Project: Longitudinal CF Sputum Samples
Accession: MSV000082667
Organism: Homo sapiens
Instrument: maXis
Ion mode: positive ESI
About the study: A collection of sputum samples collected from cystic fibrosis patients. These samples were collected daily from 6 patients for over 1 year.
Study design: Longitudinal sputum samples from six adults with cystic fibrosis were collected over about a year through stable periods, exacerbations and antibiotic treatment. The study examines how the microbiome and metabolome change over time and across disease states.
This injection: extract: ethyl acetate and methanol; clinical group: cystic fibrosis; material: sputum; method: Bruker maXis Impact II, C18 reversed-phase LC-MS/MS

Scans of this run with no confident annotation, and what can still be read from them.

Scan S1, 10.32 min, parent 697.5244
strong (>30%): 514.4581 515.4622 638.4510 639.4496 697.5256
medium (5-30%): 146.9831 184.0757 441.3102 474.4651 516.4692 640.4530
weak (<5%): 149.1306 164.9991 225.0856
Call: Ion formula C37H75N2NaO6P+; adduct and structure open. Confidence 0.98.
Peak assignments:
- m/z 146.9831 C2H5NaO4P+
- m/z 184.0757 C12H10NO+
- m/z 474.4651 C30H61NNaO+
- m/z 639.4496 C33H65N2NaO6P+ (C4H10 lost)
- m/z 697.5256 C37H75N2NaO6P+ (precursor)

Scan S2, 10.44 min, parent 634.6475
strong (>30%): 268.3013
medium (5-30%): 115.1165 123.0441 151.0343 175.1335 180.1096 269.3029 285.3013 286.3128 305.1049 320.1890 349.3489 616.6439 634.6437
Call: Ion C42H84NO2+, likely [M+H]+ of C42H83NO2; structure open. Confidence 0.76.
Peak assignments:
- m/z 268.3013 C18H38N+
- m/z 286.3128 C18H40NO+
- m/z 349.3489 C24H45O+
- m/z 616.6439 C42H82NO+ (H2O lost)

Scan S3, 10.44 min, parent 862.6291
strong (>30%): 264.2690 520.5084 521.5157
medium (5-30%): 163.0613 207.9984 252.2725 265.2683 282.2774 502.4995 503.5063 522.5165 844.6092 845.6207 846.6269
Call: Probably Hex2Cer 34:1;O2, C46H87NO13, as [M+H]+. A better scan would help confirm this. Confidence 0.74.
Peak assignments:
- m/z 163.0613 C6H11O5+
- m/z 264.2690 C18H34N+
- m/z 502.4995 C34H64NO+
- m/z 520.5084 C34H66NO2+

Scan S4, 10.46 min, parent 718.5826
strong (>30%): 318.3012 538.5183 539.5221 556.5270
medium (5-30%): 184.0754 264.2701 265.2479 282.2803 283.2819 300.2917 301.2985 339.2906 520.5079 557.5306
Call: Ion formula C40H80NO9+; adduct and structure open. Class: Fatty Acyls. Confidence 1.00.
Peak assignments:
- m/z 264.2701 C18H34N+
- m/z 282.2803 C18H36NO+
- m/z 300.2917 C18H38NO2+
- m/z 318.3012 C18H40NO3+
- m/z 339.2906 C21H39O3+
- m/z 556.5270 C38H68O2+•
- m/z 557.5306 C38H69O2+

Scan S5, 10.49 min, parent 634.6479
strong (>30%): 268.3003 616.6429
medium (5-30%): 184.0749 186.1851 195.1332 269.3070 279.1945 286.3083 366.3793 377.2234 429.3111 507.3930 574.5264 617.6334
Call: Ion C42H84NO2+, likely [M+H]+ of C42H83NO2; structure open. A better scan would help confirm this. Confidence 0.71.
Peak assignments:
- m/z 186.1851 C11H24NO+
- m/z 268.3003 C18H38N+
- m/z 616.6429 C42H82NO+ (H2O lost)

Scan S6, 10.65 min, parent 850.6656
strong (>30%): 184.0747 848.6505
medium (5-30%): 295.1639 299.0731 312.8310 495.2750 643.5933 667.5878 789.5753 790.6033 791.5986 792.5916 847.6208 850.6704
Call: Probably PC O-42:5, C50H92NO7P, as [M+H]+. Confidence 0.74.
Peak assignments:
- m/z 184.0747 C5H15NO4P+
- m/z 791.5986 C47H84O7P+ (C3H9N lost)
- m/z 792.5916 C46H83NO7P+ (C4H10 lost)
- m/z 850.6704 C50H93NO7P+ (precursor)

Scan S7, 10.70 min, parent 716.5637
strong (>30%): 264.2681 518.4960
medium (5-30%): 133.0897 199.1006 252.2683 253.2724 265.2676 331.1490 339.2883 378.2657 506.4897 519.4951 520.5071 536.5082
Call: Ion formula C40H78NO9+; adduct and structure open.

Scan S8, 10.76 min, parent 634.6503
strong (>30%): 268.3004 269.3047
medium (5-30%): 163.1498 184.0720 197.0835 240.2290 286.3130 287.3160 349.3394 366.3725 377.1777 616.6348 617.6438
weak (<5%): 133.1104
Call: Ion formula C42H84NO2+; adduct and structure open. A better scan would help confirm this. Confidence 0.94.
Peak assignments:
- m/z 163.1498 C12H19+
- m/z 268.3004 C18H38N+
- m/z 286.3130 C18H40NO+

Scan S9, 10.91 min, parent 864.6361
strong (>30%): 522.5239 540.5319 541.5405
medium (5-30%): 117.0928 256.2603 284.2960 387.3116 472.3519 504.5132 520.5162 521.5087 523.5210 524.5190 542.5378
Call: Tentative composition C46H90NO13+. A better scan would help confirm this.

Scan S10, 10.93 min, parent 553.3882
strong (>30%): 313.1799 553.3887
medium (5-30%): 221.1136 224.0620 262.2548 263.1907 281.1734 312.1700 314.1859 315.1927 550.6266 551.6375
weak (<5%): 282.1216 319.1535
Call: Tentative composition C30H58NaO5S+. A better scan would help confirm this.

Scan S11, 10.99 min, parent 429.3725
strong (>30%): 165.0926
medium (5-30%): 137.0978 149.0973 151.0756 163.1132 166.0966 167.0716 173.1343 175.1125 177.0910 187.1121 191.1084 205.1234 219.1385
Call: Tentative composition C29H49O2+. Confidence 0.58.
Possible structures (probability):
- Cc1c(C)c2c(c(C)c1O)C=CC(C)(CCCC(C)CCCC(C)CCCC(C)C)O2 as [M+H]+ 0.30
- Tocopherylquinone, CC1=C(C)C(=O)C(CCC(C)(O)CCCC(C)CCCC(C)CCCC(C)C)=C(C)C1=O as [M+H-H2O]+ 0.07
- none of these 0.63
Peak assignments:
- m/z 137.0978 C9H13O+
- m/z 149.0973 C10H13O+
- m/z 151.0756 C9H11O2+
- m/z 163.1132 C11H15O+
- m/z 165.0926 C10H13O2+
- m/z 173.1343 C13H17+
- m/z 175.1125 C12H15O+
- m/z 177.0910 C11H13O2+
- m/z 187.1121 C13H15O+
- m/z 191.1084 C12H15O2+
- m/z 205.1234 C13H17O2+
- m/z 219.1385 C14H19O2+

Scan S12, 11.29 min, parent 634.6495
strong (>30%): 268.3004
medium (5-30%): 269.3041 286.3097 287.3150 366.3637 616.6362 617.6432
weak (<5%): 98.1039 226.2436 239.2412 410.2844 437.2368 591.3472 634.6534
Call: Ion C42H84NO2+, likely [M+H]+ of C42H83NO2; structure open. A better scan would help confirm this. Confidence 0.71.
Peak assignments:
- m/z 268.3004 C18H38N+
- m/z 634.6534 C42H84NO2+ (precursor)

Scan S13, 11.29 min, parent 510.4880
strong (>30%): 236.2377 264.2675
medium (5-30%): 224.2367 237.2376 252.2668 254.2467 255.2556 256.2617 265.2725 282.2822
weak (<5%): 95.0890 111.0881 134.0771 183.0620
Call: Ion formula C32H64NO3+; adduct and structure open. A better scan would help confirm this.

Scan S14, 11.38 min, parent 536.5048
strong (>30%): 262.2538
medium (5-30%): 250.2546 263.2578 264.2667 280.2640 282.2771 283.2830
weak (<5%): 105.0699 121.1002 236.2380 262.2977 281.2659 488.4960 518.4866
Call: Tentatively the lipid Cer 34:2;O2 (C34H65NO3, [M+H]+). A better scan would help confirm this. Confidence 0.66.
Peak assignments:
- m/z 236.2380 C16H30N+
- m/z 250.2546 C17H32N+
- m/z 262.2538 C18H32N+
- m/z 280.2640 C18H34NO+

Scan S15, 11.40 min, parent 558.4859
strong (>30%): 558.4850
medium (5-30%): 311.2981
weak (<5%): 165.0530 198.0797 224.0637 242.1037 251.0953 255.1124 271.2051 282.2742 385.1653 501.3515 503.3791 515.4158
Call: Ion formula C34H65NNaO3+; adduct and structure open. This ion alone may not settle the call.

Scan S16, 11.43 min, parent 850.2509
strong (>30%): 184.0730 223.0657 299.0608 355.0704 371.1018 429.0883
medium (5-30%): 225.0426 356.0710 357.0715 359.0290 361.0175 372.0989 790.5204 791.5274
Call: Reads as siloxane background ion. A better scan would help confirm this. Confidence 0.93.

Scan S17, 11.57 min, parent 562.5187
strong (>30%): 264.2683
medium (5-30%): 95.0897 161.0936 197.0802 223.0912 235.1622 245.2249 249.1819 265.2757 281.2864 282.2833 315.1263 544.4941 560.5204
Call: Probably Cer 36:3;O2, C36H67NO3, as [M+H]+. Confidence 0.74.
Peak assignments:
- m/z 264.2683 C18H34N+
- m/z 281.2864 C19H37O+

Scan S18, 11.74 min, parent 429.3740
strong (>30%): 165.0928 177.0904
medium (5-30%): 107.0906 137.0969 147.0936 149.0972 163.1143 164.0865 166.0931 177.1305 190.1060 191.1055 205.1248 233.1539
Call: Ion formula C29H49O2+; adduct and structure open. A better scan would help confirm this. Confidence 0.97.
Peak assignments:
- m/z 137.0969 C9H13O+
- m/z 149.0972 C10H13O+
- m/z 165.0928 C10H13O2+
- m/z 233.1539 C15H21O2+

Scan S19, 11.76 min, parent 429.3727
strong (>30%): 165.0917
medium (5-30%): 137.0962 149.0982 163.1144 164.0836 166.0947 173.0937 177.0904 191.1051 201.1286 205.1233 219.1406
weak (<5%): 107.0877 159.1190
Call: Tentative composition C29H49O2+. Class: Prenol lipids. Confidence 0.69.
Possible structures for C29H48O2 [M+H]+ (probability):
- C=C(C)CCCC(C)CCCC(C)CCCC1(C)CCc2c(C)c(O)c(C)c(C)c2O1 0.24
- none of these 0.76
Peak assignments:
- m/z 137.0962 C9H13O+
- m/z 164.0836 C10H12O2+•
- m/z 165.0917 C10H13O2+
- m/z 201.1286 C14H17O+
- m/z 205.1233 C13H17O2+

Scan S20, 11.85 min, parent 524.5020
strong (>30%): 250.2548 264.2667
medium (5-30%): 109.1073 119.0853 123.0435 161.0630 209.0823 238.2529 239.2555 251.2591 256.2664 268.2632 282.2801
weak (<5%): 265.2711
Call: Tentative composition C33H66NO3+. A better scan would help confirm this. Confidence 0.81.
Peak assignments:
- m/z 119.0853 C9H11+
- m/z 238.2529 C16H32N+
- m/z 250.2548 C17H32N+
- m/z 282.2801 C18H36NO+

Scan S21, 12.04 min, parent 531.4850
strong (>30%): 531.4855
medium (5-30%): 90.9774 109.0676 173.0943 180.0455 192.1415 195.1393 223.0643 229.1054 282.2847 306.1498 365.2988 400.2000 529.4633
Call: Ion formula C32H64N2NaO2+; adduct and structure open. This ion alone may not settle the call.

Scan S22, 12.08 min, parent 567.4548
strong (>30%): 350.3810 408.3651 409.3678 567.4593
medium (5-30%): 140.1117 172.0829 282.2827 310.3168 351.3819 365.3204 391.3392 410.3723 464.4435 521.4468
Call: Formula: undetermined. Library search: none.

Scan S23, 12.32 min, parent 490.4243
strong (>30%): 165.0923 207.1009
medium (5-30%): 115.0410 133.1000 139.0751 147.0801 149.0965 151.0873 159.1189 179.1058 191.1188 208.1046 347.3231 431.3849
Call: Ion formula C31H56NO3+; adduct and structure open. A better scan would help confirm this.

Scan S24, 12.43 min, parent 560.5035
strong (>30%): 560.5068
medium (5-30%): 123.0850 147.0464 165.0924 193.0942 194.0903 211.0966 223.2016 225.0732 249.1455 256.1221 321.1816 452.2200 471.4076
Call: Ion formula C34H67NNaO3+; adduct and structure open. This ion alone may not settle the call.

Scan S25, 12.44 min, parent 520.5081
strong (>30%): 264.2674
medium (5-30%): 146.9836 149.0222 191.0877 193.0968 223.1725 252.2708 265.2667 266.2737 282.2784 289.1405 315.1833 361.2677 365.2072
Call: Ion formula C34H66NO2+; adduct and structure open.

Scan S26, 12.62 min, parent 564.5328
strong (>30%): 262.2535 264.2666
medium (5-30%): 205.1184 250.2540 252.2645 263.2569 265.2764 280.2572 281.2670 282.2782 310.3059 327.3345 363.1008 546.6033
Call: Ion C36H70NO3+, likely [M+H]+ of C36H69NO3; structure open. A better scan would help confirm this. Confidence 0.91.
Peak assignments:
- m/z 250.2540 C17H32N+
- m/z 262.2535 C18H32N+

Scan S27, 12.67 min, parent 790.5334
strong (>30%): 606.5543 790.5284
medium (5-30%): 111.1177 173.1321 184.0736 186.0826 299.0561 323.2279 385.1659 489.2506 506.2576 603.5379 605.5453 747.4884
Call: Small ions: 111.1177 C8H15+. Formula: undetermined. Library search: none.

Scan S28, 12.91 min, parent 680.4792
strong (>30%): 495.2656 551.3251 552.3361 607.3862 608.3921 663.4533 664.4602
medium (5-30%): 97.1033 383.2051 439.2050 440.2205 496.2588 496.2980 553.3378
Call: Tentative composition C42H67NO4P+. A better scan would help confirm this.

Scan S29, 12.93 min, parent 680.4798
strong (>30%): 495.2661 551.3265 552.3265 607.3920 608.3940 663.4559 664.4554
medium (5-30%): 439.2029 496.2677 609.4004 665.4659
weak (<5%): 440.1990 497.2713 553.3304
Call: Tentative composition C42H67NO4P+. Class: Organic phosphoric acids and derivatives. Confidence 0.86.
Peak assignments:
- m/z 439.2029 C26H32O4P+
- m/z 440.1990 C25H31NO4P+
- m/z 495.2661 C30H40O4P+
- m/z 552.3265 C33H47NO4P+
- m/z 607.3920 C38H56O4P+ (C4H11N lost)
- m/z 663.4559 C42H64O4P+ (NH3 lost)
- m/z 664.4554 C41H63NO4P+ (CH4 lost)
